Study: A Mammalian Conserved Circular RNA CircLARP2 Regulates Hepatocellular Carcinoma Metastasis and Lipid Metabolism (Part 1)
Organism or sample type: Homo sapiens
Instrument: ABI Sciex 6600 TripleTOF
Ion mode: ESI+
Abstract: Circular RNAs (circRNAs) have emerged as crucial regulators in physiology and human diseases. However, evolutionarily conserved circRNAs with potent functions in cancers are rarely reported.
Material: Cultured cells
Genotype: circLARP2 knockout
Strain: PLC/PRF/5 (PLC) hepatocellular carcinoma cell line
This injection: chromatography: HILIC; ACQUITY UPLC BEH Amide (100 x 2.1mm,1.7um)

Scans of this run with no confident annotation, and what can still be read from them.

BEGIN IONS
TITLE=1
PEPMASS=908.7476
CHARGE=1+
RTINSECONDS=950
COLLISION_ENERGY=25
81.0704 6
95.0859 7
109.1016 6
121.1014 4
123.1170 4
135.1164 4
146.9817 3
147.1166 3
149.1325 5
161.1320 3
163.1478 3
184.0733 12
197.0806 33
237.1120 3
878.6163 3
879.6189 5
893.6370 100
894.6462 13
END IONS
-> Fragments with one fitting formula: 109.1016 C8H13+, 95.0859 C7H11+, 81.0704 C6H9+. No confident formula. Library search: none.

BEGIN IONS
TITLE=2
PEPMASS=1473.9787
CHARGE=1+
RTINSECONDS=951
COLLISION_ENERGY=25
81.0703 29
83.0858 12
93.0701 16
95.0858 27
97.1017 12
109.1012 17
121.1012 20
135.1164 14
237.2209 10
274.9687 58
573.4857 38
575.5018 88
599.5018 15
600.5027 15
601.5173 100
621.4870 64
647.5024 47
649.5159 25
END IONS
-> Fragments with one fitting formula: 121.1012 C9H13+, 109.1012 C8H13+, 97.1017 C7H13+, 95.0858 C7H11+, 93.0701 C7H9+, 83.0858 C6H11+, 81.0703 C6H9+. No confident formula. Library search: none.

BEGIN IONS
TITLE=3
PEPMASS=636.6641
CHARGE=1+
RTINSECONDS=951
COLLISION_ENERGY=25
83.0860 3
97.1014 4
111.1171 2
268.2993 100 C18H38N+
286.3098 19 C18H40NO+
368.3881 30 C24H50NO+
618.6535 60 C42H84NO+ (loss of H2O)
636.6645 23 C42H86NO2+ (precursor)
END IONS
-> Tentatively N-[(2S,3R)-3-hydroxyoctadecan-2-yl]tetracosanamide, CCCCCCCCCCCCCCCCCCCCCCCC(=O)NC(C)C(O)CCCCCCCCCCCCCCC or a related isomer (C42H85NO2, [M+H]+). Confidence 0.53.
Candidates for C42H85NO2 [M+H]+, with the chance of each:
N-[(2S,3R)-3-hydroxyoctadecan-2-yl]tetracosanamide, CCCCCCCCCCCCCCCCCCCCCCCC(=O)NC(C)C(O)CCCCCCCCCCCCCCC (0.53)
N-(1-hydroxyoctadecan-2-yl)tetracosanamide, CCCCCCCCCCCCCCCCCCCCCCCC(=O)NC(CO)CCCCCCCCCCCCCCCC (0.05)
other (0.42)

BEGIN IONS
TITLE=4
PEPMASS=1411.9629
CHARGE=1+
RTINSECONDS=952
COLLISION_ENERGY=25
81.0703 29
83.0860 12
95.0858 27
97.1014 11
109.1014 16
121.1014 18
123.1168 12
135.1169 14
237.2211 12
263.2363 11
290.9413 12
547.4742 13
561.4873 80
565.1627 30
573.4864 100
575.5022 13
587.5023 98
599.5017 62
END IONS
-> Fragments with one fitting formula: 135.1169 C10H15+, 123.1168 C9H15+, 121.1014 C9H13+, 109.1014 C8H13+, 97.1014 C7H13+, 95.0858 C7H11+, 83.0860 C6H11+, 81.0703 C6H9+. No confident formula. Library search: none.

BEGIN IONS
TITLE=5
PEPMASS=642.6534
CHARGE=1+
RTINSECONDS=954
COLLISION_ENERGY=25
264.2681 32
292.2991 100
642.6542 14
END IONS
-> The ion is C44H84NO+. Another ion of the same compound would help confirm this.

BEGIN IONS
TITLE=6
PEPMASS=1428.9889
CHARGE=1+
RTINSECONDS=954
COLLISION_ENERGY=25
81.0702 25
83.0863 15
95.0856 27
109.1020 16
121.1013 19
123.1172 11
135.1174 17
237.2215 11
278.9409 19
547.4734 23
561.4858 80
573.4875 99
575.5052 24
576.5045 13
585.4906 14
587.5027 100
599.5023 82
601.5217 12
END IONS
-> Fragments with one fitting formula: 135.1174 C10H15+, 123.1172 C9H15+, 121.1013 C9H13+, 95.0856 C7H11+, 81.0702 C6H9+. No confident formula. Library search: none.

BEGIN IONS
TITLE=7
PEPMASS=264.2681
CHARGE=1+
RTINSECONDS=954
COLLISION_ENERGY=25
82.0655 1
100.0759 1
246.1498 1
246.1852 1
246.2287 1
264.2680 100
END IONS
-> The ion is C18H34N+. This scan alone may not settle the call.

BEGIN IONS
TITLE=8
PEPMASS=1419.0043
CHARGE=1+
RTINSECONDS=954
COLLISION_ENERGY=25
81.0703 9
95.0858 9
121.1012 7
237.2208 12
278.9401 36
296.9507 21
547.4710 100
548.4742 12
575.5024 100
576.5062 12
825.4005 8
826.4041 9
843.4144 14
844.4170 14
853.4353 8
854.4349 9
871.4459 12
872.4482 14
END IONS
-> Fragments with one fitting formula: 121.1012 C9H13+, 95.0858 C7H11+, 81.0703 C6H9+. No confident formula. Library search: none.

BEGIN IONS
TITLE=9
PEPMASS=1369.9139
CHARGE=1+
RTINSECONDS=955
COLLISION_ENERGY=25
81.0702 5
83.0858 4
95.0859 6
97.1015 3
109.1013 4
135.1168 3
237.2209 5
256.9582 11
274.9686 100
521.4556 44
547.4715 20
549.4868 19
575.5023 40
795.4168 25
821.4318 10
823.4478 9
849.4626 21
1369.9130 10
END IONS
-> Best ion formula, uncertain: C73H136NaO17P2+. Some main peaks are unassigned, so the spectrum may be mixed.

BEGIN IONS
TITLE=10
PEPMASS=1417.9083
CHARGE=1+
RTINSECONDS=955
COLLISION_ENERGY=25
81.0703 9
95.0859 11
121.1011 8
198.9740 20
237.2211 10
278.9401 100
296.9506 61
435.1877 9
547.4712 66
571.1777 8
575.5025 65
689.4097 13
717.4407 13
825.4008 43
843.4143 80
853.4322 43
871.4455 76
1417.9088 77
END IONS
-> Best ion formula, uncertain: C77H136NaO17P2+. Some main peaks are unassigned, so the spectrum may be mixed.

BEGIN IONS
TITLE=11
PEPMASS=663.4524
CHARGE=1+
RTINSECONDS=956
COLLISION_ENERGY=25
264.2681 12
265.2715 22
266.2765 16
267.2854 6
281.3029 3
283.2818 3
292.2992 15
293.3026 29
294.3063 24
295.3102 6
311.3134 4
312.3164 4
439.2023 19 C26H32O4P+
495.2649 100 C30H40O4P+ (loss of C12H24)
551.3273 77 C34H48O4P+ (loss of C8H16)
607.3898 48 C38H56O4P+ (loss of C4H8)
645.6702 13
663.4550 14 C42H64O4P+ (precursor)
END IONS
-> Best ion formula, uncertain: C42H64O4P+. This spectrum alone may not be enough to confirm it. Confidence 0.74.
Candidates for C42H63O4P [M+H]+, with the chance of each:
Tris(2,4-di-tert-butylphenyl)phosphate, CC(C)(C)c1ccc(OP(=O)(Oc2ccc(C(C)(C)C)cc2C(C)(C)C)Oc2ccc(C(C)(C)C)cc2C(C)(C)C)c(C(C)(C)C)c1 (0.36)
tris(3,5-ditert-butylphenyl) phosphate, CC(C)(C)c1cc(OP(=O)(Oc2cc(C(C)(C)C)cc(C(C)(C)C)c2)Oc2cc(C(C)(C)C)cc(C(C)(C)C)c2)cc(C(C)(C)C)c1 (0.08)
other (0.56)

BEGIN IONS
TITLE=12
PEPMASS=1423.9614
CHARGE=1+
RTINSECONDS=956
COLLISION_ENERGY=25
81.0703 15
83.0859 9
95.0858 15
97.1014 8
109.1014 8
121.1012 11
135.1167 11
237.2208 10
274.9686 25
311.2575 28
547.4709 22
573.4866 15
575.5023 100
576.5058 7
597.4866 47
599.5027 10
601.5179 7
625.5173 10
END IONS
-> Best ion formula, uncertain: C79H141O17P2+. Some main peaks are unassigned, so the spectrum may be mixed.

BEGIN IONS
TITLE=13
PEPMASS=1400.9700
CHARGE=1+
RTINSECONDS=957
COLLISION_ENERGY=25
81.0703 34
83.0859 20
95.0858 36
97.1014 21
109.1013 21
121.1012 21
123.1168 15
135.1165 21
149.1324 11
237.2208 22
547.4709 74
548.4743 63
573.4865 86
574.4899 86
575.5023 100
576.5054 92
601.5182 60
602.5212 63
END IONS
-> Best ion formula, uncertain: C77H141O17P2+. What was isolated is the M+1 isotope of that ion.

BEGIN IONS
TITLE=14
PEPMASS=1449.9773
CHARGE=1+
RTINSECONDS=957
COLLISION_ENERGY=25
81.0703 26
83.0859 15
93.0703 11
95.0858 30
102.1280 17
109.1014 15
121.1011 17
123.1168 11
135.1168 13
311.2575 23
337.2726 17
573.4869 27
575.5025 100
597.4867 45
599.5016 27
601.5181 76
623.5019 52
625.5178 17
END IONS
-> Best ion formula, uncertain: C79H144NaO17P2+. Another ion of the same compound would help confirm this. Some main peaks are unassigned, so the spectrum may be mixed.

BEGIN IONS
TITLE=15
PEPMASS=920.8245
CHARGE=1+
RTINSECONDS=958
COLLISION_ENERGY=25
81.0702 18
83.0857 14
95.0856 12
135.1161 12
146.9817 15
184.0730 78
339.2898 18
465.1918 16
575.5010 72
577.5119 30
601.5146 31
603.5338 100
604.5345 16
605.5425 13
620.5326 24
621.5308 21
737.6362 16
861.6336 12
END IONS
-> Fragments with one fitting formula: 95.0856 C7H11+, 83.0857 C6H11+, 81.0702 C6H9+. No confident formula. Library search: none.
